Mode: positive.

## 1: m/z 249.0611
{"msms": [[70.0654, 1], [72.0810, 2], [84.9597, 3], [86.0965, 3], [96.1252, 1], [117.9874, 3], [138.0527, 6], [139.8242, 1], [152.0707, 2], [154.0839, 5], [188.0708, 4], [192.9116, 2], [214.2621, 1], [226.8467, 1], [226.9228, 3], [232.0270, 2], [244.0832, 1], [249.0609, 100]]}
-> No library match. Formula: undetermined. Low-mass fragments fit 70.0654 C4H8N+. RT = 1.1 min

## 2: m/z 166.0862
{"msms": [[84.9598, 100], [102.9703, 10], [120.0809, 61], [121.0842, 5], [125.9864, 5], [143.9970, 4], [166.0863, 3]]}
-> Ion formula C9H12NO2+; adduct and structure open. A better scan would help confirm this. Much of the strong signal is not assigned to this ion. RT = 1.1 min

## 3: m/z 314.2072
{"msms": [[70.0654, 83, "C4H8N+"], [71.0687, 4], [72.0810, 33, "C4H10N+"], [86.0965, 7, "C5H12N+"], [118.0864, 6, "C5H12NO2+"], [129.1021, 3], [169.1337, 15, "C9H17N2O+"], [197.1287, 13, "C10H17N2O2+"], [215.1390, 100, "C10H19N2O3+ loss of C5H9NO"], [216.1429, 11], [305.1384, 5], [314.2071, 17, "C15H28N3O4+ precursor"]]}
-> Tentatively Val-Pro-Val, CC(C)C(N)C(=O)N1CCCC1C(=O)NC(C(=O)O)C(C)C or a related isomer (C15H27N3O4, [M+H]+). Estimated probability 0.56. RT = 1.1 min.
Possible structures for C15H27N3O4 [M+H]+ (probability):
- Val-Pro-Val, CC(C)C(N)C(=O)N1CCCC1C(=O)NC(C(=O)O)C(C)C: 0.56
- not listed: 0.44

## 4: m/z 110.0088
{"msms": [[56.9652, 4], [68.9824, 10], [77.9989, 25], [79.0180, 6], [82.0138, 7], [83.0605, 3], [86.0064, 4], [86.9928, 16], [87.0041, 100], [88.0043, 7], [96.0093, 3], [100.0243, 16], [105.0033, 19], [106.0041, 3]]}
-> Probably not a sample metabolite as such: magnesium adduct ion, MgC3H4NO2+. Estimated probability 0.94. RT = 1.1 min

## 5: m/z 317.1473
{"msms": [[68.0498, 29, "C4H6N+"], [70.0654, 18, "C4H8N+"], [72.0810, 27, "C4H10N+"], [84.0445, 25, "C4H6NO+"], [86.0964, 100, "C5H12N+"], [132.1020, 85, "C6H14NO2+"], [141.0660, 17, "C6H9N2O2+"], [143.1180, 14, "C7H15N2O+"], [170.0425, 21, "C5H9NNaO4+"], [175.0902, 11], [188.0681, 16, "C9H11NNaO2+"], [189.1238, 14, "C8H17N2O3+"], [201.1236, 15, "C9H17N2O3+"], [202.0702, 10], [204.0633, 29, "C9H11NNaO3+"], [249.0608, 19], [300.1547, 10], [317.1471, 56, "C15H22N2NaO4+ precursor"]]}
-> Likely formula C15H22N2O4 ([M+Na]+, ion C15H22N2NaO4+). Class: Carboxylic acids and derivatives. Another ion of the same compound would help confirm this. Estimated probability 0.89. RT = 1.2 min

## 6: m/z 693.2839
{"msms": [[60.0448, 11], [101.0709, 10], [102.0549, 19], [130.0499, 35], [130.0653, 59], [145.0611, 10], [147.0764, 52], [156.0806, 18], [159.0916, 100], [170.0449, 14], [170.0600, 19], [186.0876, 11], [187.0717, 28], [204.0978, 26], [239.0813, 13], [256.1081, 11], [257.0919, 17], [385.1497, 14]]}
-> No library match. Formula: undetermined. Low-mass fragments fit 170.0449 C7H8NO4+, 159.0916 C10H11N2+, 156.0806 C11H10N+, 147.0764 C5H11N2O3+, 145.0611 C5H9N2O3+, 130.0653 C9H8N+, 130.0499 C5H8NO3+, 102.0549 C4H8NO2+, 101.0709 C4H9N2O+, 60.0448 C2H6NO+. RT = 1.2 min

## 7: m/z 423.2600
{"msms": [[60.0448, 3], [84.0808, 65, "C5H10N+"], [85.0842, 4], [86.0965, 12, "C5H12N+"], [101.1074, 6, "C5H13N2+"], [120.0808, 5, "C8H10N+"], [129.1024, 100, "C6H13N2O+"], [130.1058, 8], [136.0759, 3], [166.0866, 3], [197.1651, 8, "C11H21N2O+"], [224.1755, 4], [242.1861, 9, "C12H24N3O2+"], [247.0344, 7], [295.1648, 3], [423.2601, 13, "C21H35N4O5+ precursor"]]}
-> Tentatively Lys-Leu-Tyr, CC(C)CC(NC(=O)C(N)CCCCN)C(=O)NC(Cc1ccc(O)cc1)C(=O)O or a related isomer (C21H34N4O5, [M+H]+). Estimated probability 0.53. RT = 1.2 min.
Possible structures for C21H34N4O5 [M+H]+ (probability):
- Lys-Leu-Tyr, CC(C)CC(NC(=O)C(N)CCCCN)C(=O)NC(Cc1ccc(O)cc1)C(=O)O: 0.24
- Lys-Ile-Tyr, CCC(C)C(NC(=O)C(N)CCCCN)C(=O)NC(Cc1ccc(O)cc1)C(=O)O: 0.13
- Leu-Lys-Tyr, CC(C)CC(N)C(=O)NC(CCCCN)C(=O)NC(Cc1ccc(O)cc1)C(=O)O: 0.11
- not listed: 0.52

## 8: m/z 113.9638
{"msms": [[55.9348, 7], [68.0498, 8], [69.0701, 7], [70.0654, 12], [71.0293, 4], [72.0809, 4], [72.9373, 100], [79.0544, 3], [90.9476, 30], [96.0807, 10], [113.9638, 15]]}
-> Probably not a sample metabolite as such: iron adduct ion, FeC2H4NO+. Estimated probability 0.97. RT = 1.2 min

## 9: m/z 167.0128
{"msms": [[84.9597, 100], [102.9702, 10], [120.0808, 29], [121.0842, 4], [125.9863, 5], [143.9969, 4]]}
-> Probably not a sample metabolite as such: calcium adduct ion, CaC5H7N2O2+. Estimated probability 0.86. RT = 1.2 min

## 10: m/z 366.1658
{"msms": [[70.0654, 7, "C4H8N+"], [84.0444, 16, "C4H6NO+"], [86.0965, 25, "C5H12N+"], [90.0549, 47, "C3H8NO2+"], [90.9766, 7], [102.0550, 16, "C4H8NO2+"], [110.0713, 8, "C5H8N3+"], [120.0809, 100, "C8H10N+"], [136.0760, 47, "C8H10NO+"], [159.1129, 23, "C7H15N2O2+"], [166.0862, 10, "C9H12NO2+"], [186.0917, 14, "C12H12NO+"], [231.1127, 77, "C13H15N2O2+"], [232.1162, 12], [237.1232, 9, "C12H17N2O3+"], [249.1230, 20, "C13H17N2O3+"], [249.1598, 24, "C14H21N2O2+"], [259.1081, 15, "C14H15N2O3+"]]}
-> Tentatively Glu-Phe-Ala, CC(NC(=O)C(Cc1ccccc1)NC(=O)C(N)CCC(=O)O)C(=O)O or a related isomer (C17H23N3O6, [M+H]+). Estimated probability 0.67. RT = 1.2 min.
Possible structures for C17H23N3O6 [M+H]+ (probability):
- Glu-Phe-Ala, CC(NC(=O)C(Cc1ccccc1)NC(=O)C(N)CCC(=O)O)C(=O)O: 0.67
- Glu-Ala-Phe, CC(NC(=O)C(N)CCC(=O)O)C(=O)NC(Cc1ccccc1)C(=O)O: 0.04
- not listed: 0.29

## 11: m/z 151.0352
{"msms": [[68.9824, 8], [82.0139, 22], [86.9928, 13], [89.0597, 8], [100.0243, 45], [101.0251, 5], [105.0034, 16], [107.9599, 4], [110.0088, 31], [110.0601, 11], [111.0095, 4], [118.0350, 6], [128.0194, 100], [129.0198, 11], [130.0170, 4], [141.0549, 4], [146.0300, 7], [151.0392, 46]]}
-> Probably not a sample metabolite as such: magnesium adduct ion, MgC5H7N2O2+. Estimated probability 0.79. RT = 1.2 min

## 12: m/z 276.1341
{"msms": [[88.0393, 8, "C3H6NO2+"], [130.0654, 21, "C9H8N+"], [132.0810, 29, "C9H10N+"], [144.0809, 55, "C10H10N+"], [145.0843, 7], [159.0917, 100, "C10H11N2+"], [160.0949, 12], [170.0600, 26, "C11H8NO+"], [171.0634, 3], [217.0972, 4], [259.1076, 72, "C14H15N2O3+ loss of NH3"], [260.1110, 12], [276.1341, 6, "C14H18N3O3+ precursor"]]}
-> Likely tryptophylalanine, CC(NC(=O)C(N)Cc1c[nH]c2ccccc12)C(=O)O or a close isomer (C14H17N3O3, [M+H]+). Estimated probability 0.75. RT = 1.2 min.
Possible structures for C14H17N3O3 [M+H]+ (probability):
- tryptophylalanine, CC(NC(=O)C(N)Cc1c[nH]c2ccccc12)C(=O)O: 0.75
- not listed: 0.25

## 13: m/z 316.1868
{"msms": [[60.0448, 10, "C2H6NO+"], [68.0498, 13, "C4H6N+"], [70.0654, 100, "C4H8N+"], [71.0689, 4], [86.0965, 18, "C5H12N+"], [102.0374, 5], [116.0707, 4, "C5H10NO2+"], [132.1022, 8, "C6H14NO2+"], [157.0971, 68, "C7H13N2O2+"], [158.1008, 5], [175.0903, 4], [185.0923, 40, "C8H13N2O3+"], [186.0959, 3], [229.1547, 56, "C11H21N2O3+ loss of C3H5NO2"], [230.1587, 6], [316.1865, 17, "C14H26N3O5+ precursor"]]}
-> Tentatively Ser-Pro-Ile, CCC(C)C(NC(=O)C1CCCN1C(=O)C(N)CO)C(=O)O or a related isomer (C14H25N3O5, [M+H]+). Estimated probability 0.54. RT = 1.3 min.
Possible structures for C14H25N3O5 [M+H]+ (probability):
- Ser-Pro-Ile, CCC(C)C(NC(=O)C1CCCN1C(=O)C(N)CO)C(=O)O: 0.54
- Ser-Pro-Leu, CC(C)CC(NC(=O)C1CCCN1C(=O)C(N)CO)C(=O)O: 0.10
- not listed: 0.36

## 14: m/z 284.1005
{"msms": [[70.0654, 9, "C4H8N+"], [86.0965, 5, "C5H12N+"], [89.0598, 11], [101.0160, 4], [123.1241, 4], [127.0867, 6, "C6H11N2O+"], [133.0864, 8], [172.0403, 5, "C10H6NO2+"], [179.0706, 7, "C10H11O3+"], [202.8737, 4], [239.1482, 6], [258.0630, 5], [284.1005, 100, "C13H15N3NaO3+ precursor"]]}
-> Likely formula C13H15N3O3 ([M+Na]+, ion C13H15N3NaO3+). A better scan would help confirm this. Estimated probability 0.75. RT = 1.3 min.
Possible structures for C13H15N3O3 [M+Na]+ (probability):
- Glycyl-tryptophan, NCC(=O)NC(Cc1c[nH]c2ccccc12)C(=O)O: 0.35
- Trp-gly, NC(Cc1c[nH]c2ccccc12)C(=O)NCC(=O)O: 0.06
- 3-(1H-indol-3-yl)-2-(methylcarbamoylamino)propanoic acid, CNC(=O)NC(Cc1c[nH]c2ccccc12)C(=O)O: 0.03
- not listed: 0.56

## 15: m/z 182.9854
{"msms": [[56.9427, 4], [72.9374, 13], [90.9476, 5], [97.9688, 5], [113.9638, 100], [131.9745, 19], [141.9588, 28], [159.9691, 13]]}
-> Reads as inorganic or metal-containing ion. Estimated probability 0.80. RT = 1.3 min

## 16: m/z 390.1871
{"msms": [[84.0444, 58, "C4H6NO+"], [86.0965, 78, "C5H12N+"], [87.0998, 3], [102.0550, 23, "C4H8NO2+"], [129.0660, 11, "C5H9N2O2+"], [130.0501, 4], [132.1021, 100, "C6H14NO2+"], [133.1053, 6], [149.0234, 17, "C8H5O3+"], [167.0815, 12, "C8H11N2O2+"], [168.0656, 4, "C8H10NO3+"], [195.0767, 23, "C9H11N2O3+"], [197.1287, 8, "C10H17N2O2+"], [213.0871, 17, "C9H13N2O4+"], [231.0975, 20, "C9H15N2O5+"], [241.0817, 28, "C10H13N2O5+"], [243.1338, 13, "C11H19N2O4+"], [259.0924, 9, "C10H15N2O6+"]]}
-> Tentatively Glu-Glu-Leu, CC(C)CC(NC(=O)C(CCC(=O)O)NC(=O)C(N)CCC(=O)O)C(=O)O or a related isomer (C16H27N3O8, [M+H]+). Estimated probability 0.52. RT = 1.3 min.
Possible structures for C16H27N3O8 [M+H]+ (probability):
- Glu-Glu-Leu, CC(C)CC(NC(=O)C(CCC(=O)O)NC(=O)C(N)CCC(=O)O)C(=O)O: 0.34
- Glu-Glu-Ile, CCC(C)C(NC(=O)C(CCC(=O)O)NC(=O)C(N)CCC(=O)O)C(=O)O: 0.10
- not listed: 0.56

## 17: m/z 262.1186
{"msms": [[86.0965, 100, "C5H12N+"], [104.0528, 3], [133.0319, 3], [144.0809, 7, "C10H10N+"], [150.0584, 19], [159.0917, 8, "C10H11N2+"], [169.1335, 3], [170.0601, 3], [245.0919, 11, "C13H13N2O3+ loss of NH3"]]}
-> Likely Trp-gly, NC(Cc1c[nH]c2ccccc12)C(=O)NCC(=O)O or a close isomer (C13H15N3O3, [M+H]+). Estimated probability 0.76. RT = 1.3 min.
Possible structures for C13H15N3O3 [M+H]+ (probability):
- Trp-gly, NC(Cc1c[nH]c2ccccc12)C(=O)NCC(=O)O: 0.76
- not listed: 0.24

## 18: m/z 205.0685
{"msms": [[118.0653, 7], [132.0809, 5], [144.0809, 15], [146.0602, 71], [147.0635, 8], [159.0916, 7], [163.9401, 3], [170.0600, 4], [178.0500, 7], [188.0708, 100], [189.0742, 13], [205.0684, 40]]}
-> Best ion formula, uncertain: C6H14NaO6+. Much of the strong signal is not assigned to this ion. RT = 1.3 min

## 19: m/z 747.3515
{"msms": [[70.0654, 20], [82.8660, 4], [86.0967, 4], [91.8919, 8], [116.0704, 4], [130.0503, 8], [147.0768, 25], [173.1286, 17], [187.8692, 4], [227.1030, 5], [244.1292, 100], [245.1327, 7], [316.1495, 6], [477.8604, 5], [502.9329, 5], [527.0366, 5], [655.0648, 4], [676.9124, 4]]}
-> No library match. Formula: undetermined. Low-mass fragments fit 173.1286 C8H17N2O2+, 147.0768 C5H11N2O3+, 130.0503 C5H8NO3+, 70.0654 C4H8N+. RT = 1.3 min

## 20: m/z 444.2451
{"msms": [[70.0654, 100, "C4H8N+"], [72.0810, 8, "C4H10N+"], [86.0965, 3], [91.8903, 6], [91.8928, 4], [115.0866, 5, "C5H11N2O+"], [143.0817, 4, "C6H11N2O2+"], [147.0766, 4], [157.0971, 17, "C7H13N2O2+"], [185.0924, 34, "C8H13N2O3+"], [186.0881, 3], [186.0956, 3], [187.1082, 10, "C8H15N2O3+"], [205.1187, 12, "C8H17N2O4+"], [284.1605, 8, "C13H22N3O4+"], [302.1708, 79, "C13H24N3O5+"], [303.1741, 12], [401.1759, 4]]}
-> Best ion formula, uncertain: C19H34N5O7+. Another ion of the same compound would help confirm this. Estimated probability 0.74. RT = 1.3 min

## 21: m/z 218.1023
{"msms": [[55.0183, 4], [55.0547, 4, "C4H7+"], [72.0810, 100, "C4H10N+ valine immonium"], [73.0287, 5, "C3H5O2+"], [73.0844, 5], [86.0965, 4], [100.0393, 16, "C4H6NO2+"], [101.0234, 39, "C4H5O3+ (*C(=O)CCC(=O)O)"], [118.0863, 25, "C5H12NO2+ (*NC(C(=O)O)C(C)C)"], [154.0863, 50, "C8H12NO2+ loss of CH2O2 + H2O"], [155.0897, 5], [172.0968, 34, "C8H14NO3+ loss of CH2O2"], [176.9719, 3], [200.0920, 18, "C9H14NO4+ loss of H2O"]]}
-> Likely 2-(3-carboxypropanoylamino)-3-methylbutanoic acid, CC(C)C(NC(=O)CCC(=O)O)C(=O)O (C9H15NO5, [M+H]+). Estimated probability 0.72. RT = 1.3 min.
Possible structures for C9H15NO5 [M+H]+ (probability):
- 2-(3-carboxypropanoylamino)-3-methylbutanoic acid, CC(C)C(NC(=O)CCC(=O)O)C(=O)O: 0.72
- not listed: 0.28

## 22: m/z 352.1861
{"msms": [[72.0810, 60, "C4H10N+"], [91.8905, 5], [116.0704, 7, "C5H10NO2+"], [120.0807, 26, "C8H10N+"], [136.0758, 24, "C8H10NO+"], [140.0822, 4, "C6H10N3O+"], [143.0817, 4, "C6H11N2O2+"], [143.1180, 100, "C7H15N2O+"], [144.1213, 8], [165.0546, 13, "C9H9O3+"], [166.0862, 7, "C9H12NO2+"], [171.1127, 30, "C8H15N2O2+"], [175.0869, 6, "C10H11N2O+"], [182.0811, 22, "C9H12NO3+"], [189.0874, 5, "C7H13N2O4+"], [235.1074, 17, "C12H15N2O3+"], [308.1578, 9], [352.1858, 8, "C17H26N3O5+ precursor"]]}
-> Tentatively Ala-Val-Tyr, CC(N)C(=O)NC(C(=O)NC(Cc1ccc(O)cc1)C(=O)O)C(C)C or a related isomer (C17H25N3O5, [M+H]+). Estimated probability 0.50. RT = 1.4 min.
Possible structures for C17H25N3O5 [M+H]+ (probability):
- Ala-Val-Tyr, CC(N)C(=O)NC(C(=O)NC(Cc1ccc(O)cc1)C(=O)O)C(C)C: 0.50
- Val-Ala-Tyr, CC(NC(=O)C(N)C(C)C)C(=O)NC(Cc1ccc(O)cc1)C(=O)O: 0.10
- Gly-Leu-Tyr, CC(C)CC(NC(=O)CN)C(=O)NC(Cc1ccc(O)cc1)C(=O)O: 0.08
- not listed: 0.32

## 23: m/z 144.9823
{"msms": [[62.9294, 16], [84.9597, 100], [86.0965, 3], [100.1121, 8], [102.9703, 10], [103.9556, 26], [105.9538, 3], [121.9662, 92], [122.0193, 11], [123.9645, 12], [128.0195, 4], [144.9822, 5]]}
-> Reads as inorganic or metal-containing ion. Estimated probability 0.80. RT = 1.4 min

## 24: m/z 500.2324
{"msms": [[70.0654, 3, "C4H8N+"], [82.0263, 2, "C2H5NNaO+"], [197.0540, 2, "C6H10N2NaO4+"], [213.0843, 3, "C7H14N2NaO4+"], [282.1418, 6], [308.0267, 5], [326.1683, 22, "C13H25N3NaO5+"], [327.1714, 4], [395.1901, 3, "C16H28N4NaO6+"], [408.1867, 3], [413.2006, 7, "C16H30N4NaO7+ loss of C3H5NO2"], [426.1949, 2, "C16H29N5NaO7+ loss of C3H6O2"], [440.5181, 2], [452.2122, 4, "C18H31N5NaO7+ loss of CH4O2"], [456.2059, 3, "C17H31N5NaO8+ loss of C2H4O"], [470.2223, 6, "C18H33N5NaO8+ loss of CH2O"], [482.2210, 4, "C19H33N5NaO8+ loss of H2O"], [500.2324, 100, "C19H35N5NaO9+ precursor"]]}
-> Best ion formula, uncertain: C19H35N5NaO9+. Another ion of the same compound would help confirm this. Estimated probability 0.64. RT = 1.4 min

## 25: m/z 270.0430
{"msms": [[84.9598, 10], [91.8911, 7], [140.0166, 100, "C6H6NOS+"], [154.0320, 23, "C7H8NOS+"], [155.0356, 6], [166.0322, 11, "C8H8NOS+"], [174.9001, 8], [182.0271, 81, "C8H8NO2S+ loss of C3H4O3"], [183.0309, 6], [192.0112, 13, "C9H6NO2S+ loss of C2H6O3"], [192.9111, 6], [196.0431, 8, "C9H10NO2S+ loss of C2H2O3"], [208.0426, 17, "C10H10NO2S+ loss of CH2O3"], [220.9056, 7], [224.0373, 11, "C10H10NO3S+ loss of CH2O2"], [248.9008, 8], [252.0321, 6, "C11H10NO4S+ loss of H2O"], [270.0432, 21, "C11H12NO5S+ precursor"]]}
-> [M+H]+ of C11H11NO5S; best candidate, uncertain: 3-(5-acetamido-2-hydroxyphenyl)sulfanyl-2-oxopropanoic acid, CC(=O)Nc1ccc(O)c(SCC(=O)C(=O)O)c1. Estimated probability 0.54. RT = 1.4 min.
Possible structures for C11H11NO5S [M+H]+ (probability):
- 3-(5-acetamido-2-hydroxyphenyl)sulfanyl-2-oxopropanoic acid, CC(=O)Nc1ccc(O)c(SCC(=O)C(=O)O)c1: 0.54
- not listed: 0.46

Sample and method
Source: Homo sapiens
Mass spectrometer: Q Exactive
Study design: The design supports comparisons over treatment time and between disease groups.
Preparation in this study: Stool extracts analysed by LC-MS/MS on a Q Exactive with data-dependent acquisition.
This injection: clinical group: Crohn's disease; material: feces; time: week 0
Data set: Untargeted Metabolomics Samples UCSD
